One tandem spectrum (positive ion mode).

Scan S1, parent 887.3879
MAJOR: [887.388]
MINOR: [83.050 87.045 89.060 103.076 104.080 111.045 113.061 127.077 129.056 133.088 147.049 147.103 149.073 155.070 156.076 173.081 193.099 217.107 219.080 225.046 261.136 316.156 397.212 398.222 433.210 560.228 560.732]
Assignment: C40H64NaO20+; most likely C40H64O20 as [M+Na]+. No structure assigned. This ion alone may not settle the call. Confidence 0.85. Retention time: 356 s.
Peak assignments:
  887.388 C40H64NaO20+ precursor
  433.210 C20H33O10+
  261.136 C12H21O6+
  217.107 C10H17O5+
  147.103 C7H15O3+
  129.056 C6H9O3+
  127.077 C7H11O2+
  113.061 C6H9O2+
  111.045 C6H7O2+
  103.076 C5H11O2+
  89.060 C4H9O2+
  87.045 C4H7O2+
  83.050 C5H7O+

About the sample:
Species: Homo sapiens
Acquired on: Q Exactive
Study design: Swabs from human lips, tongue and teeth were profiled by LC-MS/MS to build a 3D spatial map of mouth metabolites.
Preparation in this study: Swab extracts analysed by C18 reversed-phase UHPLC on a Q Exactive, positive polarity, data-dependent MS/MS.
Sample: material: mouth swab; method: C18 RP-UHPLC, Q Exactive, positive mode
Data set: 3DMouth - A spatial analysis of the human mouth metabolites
